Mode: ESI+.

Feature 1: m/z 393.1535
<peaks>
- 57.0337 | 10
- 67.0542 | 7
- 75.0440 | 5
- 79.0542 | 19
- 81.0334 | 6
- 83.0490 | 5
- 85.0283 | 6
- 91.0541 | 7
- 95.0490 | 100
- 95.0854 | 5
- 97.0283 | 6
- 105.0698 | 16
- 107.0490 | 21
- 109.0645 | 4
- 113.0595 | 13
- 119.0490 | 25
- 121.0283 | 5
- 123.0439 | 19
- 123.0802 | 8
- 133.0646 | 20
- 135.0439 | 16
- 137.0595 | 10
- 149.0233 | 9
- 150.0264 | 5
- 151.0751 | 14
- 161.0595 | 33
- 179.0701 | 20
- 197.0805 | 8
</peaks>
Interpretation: Ion formula probably C20H25O8+. (p = 0.81). Retention time: 2.2 min.
Candidates, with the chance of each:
Vermiculine, CC(=O)CC1CCC(=O)C=CC(=O)OC(CC(C)=O)CCC(=O)C=CC(=O)O1 as [M+H]+ 19%
Diplopyrone, CC(O)C1C=CC2OC(=O)C=CC2O1 as [2M+H]+ 10%
Diplobifuranylone D, CC(O)C1C=CC(C2C=CC(=O)O2)O1 as [2M+H]+ 3%
not listed 68%
Peaks:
57.0337: C3H5O+
67.0542: C5H7+
75.0440: C3H7O2+
79.0542: C6H7+
81.0334: C5H5O+
83.0490: C5H7O+
85.0283: C4H5O2+
91.0541: C7H7+
95.0490: C6H7O+
95.0854: C7H11+
97.0283: C5H5O2+
105.0698: C8H9+
107.0490: C7H7O+
109.0645: C7H9O+
113.0595: C6H9O2+
119.0490: C8H7O+
121.0283: C7H5O2+
123.0439: C7H7O2+
123.0802: C8H11O+
133.0646: C9H9O+
135.0439: C8H7O2+
137.0595: C8H9O2+
149.0233: C8H5O3+
151.0751: C9H11O2+
161.0595: C10H9O2+
179.0701: C10H11O3+
197.0805: C10H13O4+

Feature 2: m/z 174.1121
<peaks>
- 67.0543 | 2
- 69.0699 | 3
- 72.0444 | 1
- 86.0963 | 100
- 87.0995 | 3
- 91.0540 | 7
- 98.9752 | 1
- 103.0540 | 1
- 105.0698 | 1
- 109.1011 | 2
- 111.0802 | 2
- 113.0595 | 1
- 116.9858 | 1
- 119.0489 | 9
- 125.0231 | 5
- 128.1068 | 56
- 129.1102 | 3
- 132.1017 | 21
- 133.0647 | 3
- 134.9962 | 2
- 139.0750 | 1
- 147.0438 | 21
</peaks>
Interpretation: Tentatively N-acetyl-l-leucine, CC(=O)NC(CC(C)C)C(=O)O or a related isomer (C8H15NO3, [M+H]+). Likely class: Carboxylic acids and derivatives. (p = 0.62). Retention time: 2.2 min.
Candidates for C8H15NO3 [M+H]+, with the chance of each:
N-acetyl-l-leucine, CC(=O)NC(CC(C)C)C(=O)O 62%
N-Acetyl-allo-isoleucine, CCC(C)C(NC(C)=O)C(=O)O 6%
N-acetyl-d-norleucine, CCCCC(NC(C)=O)C(=O)O 6%
not listed 26%
Peaks:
86.0963: C5H12N+ loss of C3H4O3
91.0540: C7H7+ loss of CH9NO3
128.1068: C7H14NO+ loss of CH2O2
132.1017: C6H14NO2+ loss of C2H2O

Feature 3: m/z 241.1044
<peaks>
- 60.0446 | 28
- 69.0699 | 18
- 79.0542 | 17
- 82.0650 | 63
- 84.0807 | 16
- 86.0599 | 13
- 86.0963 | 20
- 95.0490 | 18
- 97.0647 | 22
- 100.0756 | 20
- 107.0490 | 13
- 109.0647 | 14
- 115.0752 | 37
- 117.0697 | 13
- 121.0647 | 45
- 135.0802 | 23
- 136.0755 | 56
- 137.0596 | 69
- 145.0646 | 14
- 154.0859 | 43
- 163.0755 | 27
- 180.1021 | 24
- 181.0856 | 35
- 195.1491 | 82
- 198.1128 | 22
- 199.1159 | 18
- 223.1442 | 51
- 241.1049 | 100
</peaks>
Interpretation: Low-mass fragments fit 136.0755 C8H10NO+, 117.0697 C9H9+, 115.0752 C6H11O2+, 100.0756 C5H10NO+, 97.0647 C6H9O+, 86.0963 C5H12N+, 86.0599 C4H8NO+, 84.0807 C5H10N+, 82.0650 C5H8N+, 79.0542 C6H7+, 69.0699 C5H9+, 60.0446 C2H6NO+. Often a marker: 136.0755 (tyrosine immonium), 86.0963 (leucine or isoleucine immonium), 84.0807 (lysine or pipecolate immonium); isomers are possible. Formula: undetermined. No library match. Retention time: 2.3 min.

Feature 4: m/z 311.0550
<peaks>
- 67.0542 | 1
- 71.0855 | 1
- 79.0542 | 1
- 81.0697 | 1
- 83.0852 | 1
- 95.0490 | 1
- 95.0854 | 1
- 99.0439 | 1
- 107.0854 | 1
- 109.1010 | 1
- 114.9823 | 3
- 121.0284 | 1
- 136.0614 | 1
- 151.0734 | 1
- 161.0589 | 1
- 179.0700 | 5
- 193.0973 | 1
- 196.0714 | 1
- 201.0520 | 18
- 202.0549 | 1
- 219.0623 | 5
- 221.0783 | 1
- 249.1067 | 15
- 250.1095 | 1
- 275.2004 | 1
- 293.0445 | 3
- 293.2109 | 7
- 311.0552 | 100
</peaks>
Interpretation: Ion formula probably C12H16NaO6S+. Another ion of the same compound would help confirm this. (p = 0.61). Retention time: 2.1 min.
Peaks:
67.0542: C5H7+
71.0855: C5H11+
79.0542: C6H7+
81.0697: C6H9+
83.0852: C6H11+
95.0490: C6H7O+
95.0854: C7H11+
99.0439: C5H7O2+
107.0854: C8H11+
109.1010: C8H13+
114.9823: C2H4NaO2S+
121.0284: C7H5O2+
151.0734: C7H12NaO2+
161.0589: C10H9O2+
179.0700: C10H11O3+
201.0520: C10H10NaO3+
219.0623: C10H12NaO4+ loss of C2H4O2S
221.0783: C10H14NaO4+ loss of C2H2O2S
293.0445: C12H14NaO5S+ loss of H2O
311.0552: C12H16NaO6S+ (precursor)

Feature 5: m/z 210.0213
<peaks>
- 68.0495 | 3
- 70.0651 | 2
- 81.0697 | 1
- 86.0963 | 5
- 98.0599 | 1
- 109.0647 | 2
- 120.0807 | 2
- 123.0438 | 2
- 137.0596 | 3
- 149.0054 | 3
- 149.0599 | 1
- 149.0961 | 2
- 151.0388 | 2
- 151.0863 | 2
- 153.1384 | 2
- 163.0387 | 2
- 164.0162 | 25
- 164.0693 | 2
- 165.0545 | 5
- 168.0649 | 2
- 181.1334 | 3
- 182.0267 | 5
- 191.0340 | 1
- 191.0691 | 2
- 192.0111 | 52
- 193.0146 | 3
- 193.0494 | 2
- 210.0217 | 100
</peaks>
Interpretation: Likely formula C9H7NO3S ([M+H]+, ion C9H8NO3S+). (p = 0.78). Retention time: 2.3 min.
Peaks:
149.0054: C8H5OS+ loss of CH3NO2
164.0162: C8H6NOS+ loss of CH2O2
182.0267: C8H8NO2S+ loss of CO
192.0111: C9H6NO2S+ loss of H2O
210.0217: C9H8NO3S+ (precursor)

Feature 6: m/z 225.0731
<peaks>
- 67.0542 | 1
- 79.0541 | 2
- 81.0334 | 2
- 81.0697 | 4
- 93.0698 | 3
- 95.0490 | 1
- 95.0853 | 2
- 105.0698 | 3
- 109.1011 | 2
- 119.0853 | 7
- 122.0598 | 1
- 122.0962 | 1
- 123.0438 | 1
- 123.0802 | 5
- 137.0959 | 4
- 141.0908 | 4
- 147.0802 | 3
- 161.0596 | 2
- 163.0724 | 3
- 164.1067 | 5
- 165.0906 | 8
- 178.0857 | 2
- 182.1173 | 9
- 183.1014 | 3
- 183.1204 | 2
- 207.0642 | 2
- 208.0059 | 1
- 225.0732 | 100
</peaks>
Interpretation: Likely formula C9H14O5 ([M+Na]+, ion C9H14NaO5+). A better scan would help confirm this. (p = 0.81). Retention time: 2.2 min.
Peaks:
67.0542: C5H7+
79.0541: C6H7+
81.0334: C5H5O+
81.0697: C6H9+
93.0698: C7H9+
95.0490: C6H7O+
95.0853: C7H11+
105.0698: C8H9+
123.0438: C7H7O2+
123.0802: C8H11O+
141.0908: C8H13O2+ loss of CHNaO3
163.0724: C8H12NaO2+ loss of CH2O3
225.0732: C9H14NaO5+ (precursor)

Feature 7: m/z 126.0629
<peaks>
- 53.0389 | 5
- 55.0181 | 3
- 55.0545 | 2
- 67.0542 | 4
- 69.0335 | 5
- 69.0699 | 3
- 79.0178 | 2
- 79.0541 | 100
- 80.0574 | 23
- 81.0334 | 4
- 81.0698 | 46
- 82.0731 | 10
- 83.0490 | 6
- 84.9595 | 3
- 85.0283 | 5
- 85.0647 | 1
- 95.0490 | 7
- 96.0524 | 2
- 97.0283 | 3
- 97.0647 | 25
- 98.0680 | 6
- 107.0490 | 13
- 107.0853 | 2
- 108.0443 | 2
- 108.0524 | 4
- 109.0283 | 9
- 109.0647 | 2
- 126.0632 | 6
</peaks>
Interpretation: Likely formula C7H8O2 ([M+H]+, ion C7H9O2+). What was isolated is the M+1 isotope of that ion. (p = 0.80). Retention time: 2.1 min.

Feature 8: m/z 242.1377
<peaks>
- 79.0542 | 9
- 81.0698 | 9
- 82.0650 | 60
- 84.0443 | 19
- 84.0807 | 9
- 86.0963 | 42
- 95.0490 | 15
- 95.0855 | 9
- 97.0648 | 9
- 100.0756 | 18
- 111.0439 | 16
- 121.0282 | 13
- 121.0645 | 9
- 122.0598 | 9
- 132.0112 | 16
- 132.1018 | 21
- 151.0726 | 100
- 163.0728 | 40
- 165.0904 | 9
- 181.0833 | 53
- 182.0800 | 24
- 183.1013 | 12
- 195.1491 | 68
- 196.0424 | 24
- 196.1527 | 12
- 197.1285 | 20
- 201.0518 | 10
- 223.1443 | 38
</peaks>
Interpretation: Ion formula probably C12H20NO4+. A better scan would help confirm this. Retention time: 2.3 min.

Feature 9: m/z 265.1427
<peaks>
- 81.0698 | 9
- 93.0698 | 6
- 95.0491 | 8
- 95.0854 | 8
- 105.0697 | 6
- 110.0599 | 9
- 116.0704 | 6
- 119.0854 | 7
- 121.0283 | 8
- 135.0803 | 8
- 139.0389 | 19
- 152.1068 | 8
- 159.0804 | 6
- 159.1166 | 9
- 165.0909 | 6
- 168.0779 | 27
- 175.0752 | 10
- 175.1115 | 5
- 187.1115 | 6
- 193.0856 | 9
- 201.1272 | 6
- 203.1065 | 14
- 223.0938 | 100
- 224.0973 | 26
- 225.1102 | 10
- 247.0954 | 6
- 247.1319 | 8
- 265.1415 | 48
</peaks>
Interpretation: The ion is C15H21O4+. A better scan would help confirm this. Retention time: 2.2 min.

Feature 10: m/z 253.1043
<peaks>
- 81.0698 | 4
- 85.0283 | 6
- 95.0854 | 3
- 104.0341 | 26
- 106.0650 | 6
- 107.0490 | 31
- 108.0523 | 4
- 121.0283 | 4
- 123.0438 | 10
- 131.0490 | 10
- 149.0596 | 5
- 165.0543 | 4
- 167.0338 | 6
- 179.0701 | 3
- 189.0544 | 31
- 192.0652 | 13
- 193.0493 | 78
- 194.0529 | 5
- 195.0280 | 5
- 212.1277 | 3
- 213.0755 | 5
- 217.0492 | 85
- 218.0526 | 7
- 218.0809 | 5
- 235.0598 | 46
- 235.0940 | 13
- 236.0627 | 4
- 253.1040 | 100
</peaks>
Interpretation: The ion is C11H18NaO5+. Another ion of the same compound would help confirm this. Some main peaks are unassigned, so the spectrum may be mixed. Retention time: 2.3 min.

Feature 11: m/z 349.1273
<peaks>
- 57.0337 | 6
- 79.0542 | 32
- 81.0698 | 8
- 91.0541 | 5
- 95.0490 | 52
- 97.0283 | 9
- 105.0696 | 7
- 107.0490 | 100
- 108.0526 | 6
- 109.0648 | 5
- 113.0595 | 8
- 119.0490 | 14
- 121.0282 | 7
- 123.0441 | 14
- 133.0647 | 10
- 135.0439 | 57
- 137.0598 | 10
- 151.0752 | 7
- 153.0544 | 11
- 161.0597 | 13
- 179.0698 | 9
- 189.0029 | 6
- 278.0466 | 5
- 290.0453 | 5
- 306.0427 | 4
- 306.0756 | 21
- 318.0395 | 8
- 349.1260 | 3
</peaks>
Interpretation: Ion formula probably C18H21O7+. (p = 0.63). Retention time: 2.2 min.
Peaks:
57.0337: C3H5O+
79.0542: C6H7+
81.0698: C6H9+
91.0541: C7H7+
95.0490: C6H7O+
97.0283: C5H5O2+
105.0696: C8H9+
107.0490: C7H7O+
109.0648: C7H9O+
113.0595: C6H9O2+
119.0490: C8H7O+
121.0282: C7H5O2+
123.0441: C7H7O2+
133.0647: C9H9O+
135.0439: C8H7O2+
137.0598: C8H9O2+
151.0752: C9H11O2+
153.0544: C8H9O3+
161.0597: C10H9O2+
179.0698: C10H11O3+
189.0029: C6H5O7+
349.1260: C18H21O7+ (precursor)

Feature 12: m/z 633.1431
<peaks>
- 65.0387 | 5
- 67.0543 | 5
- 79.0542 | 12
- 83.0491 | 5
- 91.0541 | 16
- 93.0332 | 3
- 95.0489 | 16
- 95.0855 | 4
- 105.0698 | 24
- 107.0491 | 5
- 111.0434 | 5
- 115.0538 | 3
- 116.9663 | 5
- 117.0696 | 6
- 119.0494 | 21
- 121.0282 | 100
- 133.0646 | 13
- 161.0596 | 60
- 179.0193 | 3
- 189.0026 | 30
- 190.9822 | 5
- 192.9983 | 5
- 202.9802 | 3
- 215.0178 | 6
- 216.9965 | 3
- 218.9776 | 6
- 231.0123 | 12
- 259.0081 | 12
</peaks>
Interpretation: Tentative formulas, best first: C29H29O16+, score 0.83. If right, neutral C29H28O16, [M+H]+. Assuming C29H29O16+: assigned ions: 259.0081 C9H7O9+, 231.0123 C8H7O8+, 215.0178 C8H7O7+, 192.9983 C5H5O8+, 190.9822 C5H3O8+, 189.0026 C6H5O7+, 161.0596 C10H9O2+, 133.0646 C9H9O+, 121.0282 C7H5O2+, 119.0494 C8H7O+, 117.0696 C9H9+, 111.0434 C6H7O2+, 107.0491 C7H7O+, 105.0698 C8H9+, 95.0855 C7H11+, 95.0489 C6H7O+, 91.0541 C7H7+, 83.0491 C5H7O+, 79.0542 C6H7+, 67.0543 C5H7+, 65.0387 C5H5+. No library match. Retention time: 2.2 min.

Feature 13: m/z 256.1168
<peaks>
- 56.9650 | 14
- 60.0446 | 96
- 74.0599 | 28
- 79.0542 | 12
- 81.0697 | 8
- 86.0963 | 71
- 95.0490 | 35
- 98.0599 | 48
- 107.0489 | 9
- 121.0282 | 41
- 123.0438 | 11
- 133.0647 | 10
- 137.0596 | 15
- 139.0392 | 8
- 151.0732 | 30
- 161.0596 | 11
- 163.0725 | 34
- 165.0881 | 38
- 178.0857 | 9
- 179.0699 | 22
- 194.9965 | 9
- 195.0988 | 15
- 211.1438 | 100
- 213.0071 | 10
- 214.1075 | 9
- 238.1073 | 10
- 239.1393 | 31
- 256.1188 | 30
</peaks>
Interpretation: Ion formula probably C12H18NO5+. (p = 0.59). Retention time: 2.3 min.
Peaks:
60.0446: C2H6NO+
74.0599: C3H8NO+
79.0542: C6H7+
81.0697: C6H9+
86.0963: C5H12N+
95.0490: C6H7O+
98.0599: C5H8NO+
107.0489: C7H7O+
121.0282: C7H5O2+
123.0438: C7H7O2+
133.0647: C9H9O+
137.0596: C8H9O2+
139.0392: C7H7O3+
161.0596: C10H9O2+ loss of C2H9NO3
178.0857: C10H12NO2+ loss of C2H6O3
179.0699: C10H11O3+ loss of C2H7NO2
214.1075: C10H16NO4+ loss of C2H2O
238.1073: C12H16NO4+ loss of H2O
256.1188: C12H18NO5+ (precursor)

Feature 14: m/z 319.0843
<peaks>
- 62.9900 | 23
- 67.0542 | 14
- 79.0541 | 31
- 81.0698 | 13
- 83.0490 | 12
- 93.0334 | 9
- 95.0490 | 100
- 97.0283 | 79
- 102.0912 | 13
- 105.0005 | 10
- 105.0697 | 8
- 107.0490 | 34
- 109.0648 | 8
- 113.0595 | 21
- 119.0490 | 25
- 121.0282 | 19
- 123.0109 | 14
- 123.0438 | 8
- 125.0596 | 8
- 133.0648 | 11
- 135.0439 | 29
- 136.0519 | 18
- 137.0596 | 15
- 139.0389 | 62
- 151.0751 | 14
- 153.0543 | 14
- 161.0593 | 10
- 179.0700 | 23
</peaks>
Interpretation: Ion formula probably C13H19O7S+. (p = 0.63). Retention time: 2.3 min.
Peaks:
62.9900: CH3OS+
67.0542: C5H7+
79.0541: C6H7+
81.0698: C6H9+
83.0490: C5H7O+
93.0334: C6H5O+
95.0490: C6H7O+
97.0283: C5H5O2+
105.0005: C3H5O2S+
105.0697: C8H9+
107.0490: C7H7O+
109.0648: C7H9O+
113.0595: C6H9O2+
119.0490: C8H7O+
121.0282: C7H5O2+
123.0109: C3H7O3S+
123.0438: C7H7O2+
125.0596: C7H9O2+
133.0648: C9H9O+
135.0439: C8H7O2+
136.0519: C8H8O2+•
137.0596: C8H9O2+
139.0389: C7H7O3+
151.0751: C9H11O2+
153.0543: C8H9O3+
161.0593: C10H9O2+
179.0700: C10H11O3+

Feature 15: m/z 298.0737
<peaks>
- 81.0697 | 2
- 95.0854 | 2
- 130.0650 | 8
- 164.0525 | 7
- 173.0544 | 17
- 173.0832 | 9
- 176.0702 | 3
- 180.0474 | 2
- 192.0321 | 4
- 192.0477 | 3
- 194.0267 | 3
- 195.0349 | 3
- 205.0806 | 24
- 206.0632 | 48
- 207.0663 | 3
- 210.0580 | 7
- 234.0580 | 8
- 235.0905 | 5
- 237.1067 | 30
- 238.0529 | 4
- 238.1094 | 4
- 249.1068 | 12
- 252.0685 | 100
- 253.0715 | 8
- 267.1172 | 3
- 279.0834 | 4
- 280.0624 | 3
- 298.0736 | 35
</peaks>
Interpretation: Likely formula C13H15NO5S ([M+H]+, ion C13H16NO5S+). (p = 0.87). Retention time: 2.3 min.
Peaks:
130.0650: C9H8N+
164.0525: C9H10NS+
192.0321: C6H10NO4S+
206.0632: C11H12NOS+ loss of C2H4O4
210.0580: C10H12NO2S+ loss of C3H4O3
234.0580: C12H12NO2S+ loss of CH2O2 + H2O
238.0529: C11H12NO3S+ loss of C2H4O2
252.0685: C12H14NO3S+ loss of CH2O2
298.0736: C13H16NO5S+ (precursor)

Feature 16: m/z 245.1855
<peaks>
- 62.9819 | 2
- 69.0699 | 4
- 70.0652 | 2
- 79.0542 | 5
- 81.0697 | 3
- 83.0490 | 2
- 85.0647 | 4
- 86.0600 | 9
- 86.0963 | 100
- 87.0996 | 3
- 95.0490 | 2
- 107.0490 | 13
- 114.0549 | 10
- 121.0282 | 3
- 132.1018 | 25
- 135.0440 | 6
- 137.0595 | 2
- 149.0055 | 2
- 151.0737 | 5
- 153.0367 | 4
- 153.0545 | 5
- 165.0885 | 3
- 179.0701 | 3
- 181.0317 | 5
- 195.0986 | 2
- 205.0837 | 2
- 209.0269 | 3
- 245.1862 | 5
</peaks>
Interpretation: Likely formula C12H24N2O3 ([M+H]+, ion C12H25N2O3+). Likely class: Carboxylic acids and derivatives. (p = 0.86). Retention time: 2.3 min.
Peaks:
79.0542: C6H7+
85.0647: C5H9O+
86.0600: C4H8NO+
86.0963: C5H12N+
107.0490: C7H7O+
114.0549: C5H8NO2+
132.1018: C6H14NO2+
245.1862: C12H25N2O3+ (precursor)

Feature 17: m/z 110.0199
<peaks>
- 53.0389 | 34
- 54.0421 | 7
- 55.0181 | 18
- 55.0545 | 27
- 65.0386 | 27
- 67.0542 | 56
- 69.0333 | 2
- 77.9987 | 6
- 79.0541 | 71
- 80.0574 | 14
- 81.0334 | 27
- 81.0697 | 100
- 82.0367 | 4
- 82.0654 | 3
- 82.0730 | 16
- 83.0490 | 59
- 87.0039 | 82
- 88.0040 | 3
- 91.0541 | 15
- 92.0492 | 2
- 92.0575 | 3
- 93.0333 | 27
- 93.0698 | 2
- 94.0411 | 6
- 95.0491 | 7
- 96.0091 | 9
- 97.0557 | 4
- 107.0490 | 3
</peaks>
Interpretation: Low-mass fragments fit 65.0386 C5H5+, 55.0181 C3H3O+. Formula: undetermined. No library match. Retention time: 2.2 min.

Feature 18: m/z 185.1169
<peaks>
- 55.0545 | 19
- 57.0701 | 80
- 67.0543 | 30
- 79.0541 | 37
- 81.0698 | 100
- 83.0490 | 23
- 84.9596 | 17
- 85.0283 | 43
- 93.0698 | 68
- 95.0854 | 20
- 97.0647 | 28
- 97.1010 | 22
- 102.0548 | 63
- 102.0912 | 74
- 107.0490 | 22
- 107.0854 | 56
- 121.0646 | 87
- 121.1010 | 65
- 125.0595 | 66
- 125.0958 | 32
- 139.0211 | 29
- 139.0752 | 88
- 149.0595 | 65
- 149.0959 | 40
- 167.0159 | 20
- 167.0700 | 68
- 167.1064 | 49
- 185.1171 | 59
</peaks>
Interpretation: Losses from the precursor: H2O to 167.1064, 2 H2O to 149.0959, C2H6O to 139.0752, CH2O2 + H2O to 121.1010. Low-mass fragments fit 139.0752 C8H11O2+, 125.0958 C8H13O+, 125.0595 C7H9O2+, 121.1010 C9H13+, 107.0854 C8H11+, 97.1010 C7H13+, 97.0647 C6H9O+, 95.0854 C7H11+, 93.0698 C7H9+, 85.0283 C4H5O2+, 83.0490 C5H7O+, 81.0698 C6H9+, 79.0541 C6H7+, 67.0543 C5H7+, 57.0701 C4H9+, 55.0545 C4H7+. Formula: undetermined. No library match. Retention time: 2.3 min.

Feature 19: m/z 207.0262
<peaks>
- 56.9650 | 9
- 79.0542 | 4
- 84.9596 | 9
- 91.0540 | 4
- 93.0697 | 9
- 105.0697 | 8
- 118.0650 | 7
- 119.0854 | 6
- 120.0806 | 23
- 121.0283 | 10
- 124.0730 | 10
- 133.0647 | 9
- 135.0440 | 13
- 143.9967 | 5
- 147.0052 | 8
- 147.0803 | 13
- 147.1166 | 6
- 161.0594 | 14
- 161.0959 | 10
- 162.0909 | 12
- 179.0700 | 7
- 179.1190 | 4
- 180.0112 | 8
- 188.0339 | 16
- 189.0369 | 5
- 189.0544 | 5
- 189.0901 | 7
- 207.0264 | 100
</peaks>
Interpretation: Losses from the precursor: C2H4O2 to 147.0052. Low-mass fragments fit 79.0542 C6H7+. Formula: undetermined. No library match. Retention time: 2.2 min.

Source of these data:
Organism: Alternaria
Acquired on: Q Exactive
Method: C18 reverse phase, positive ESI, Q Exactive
Time: 3 weeks
Extract: ethyl acetate
Material: fungal culture extract
Study: Chemical and Genetic Fungal Diversity
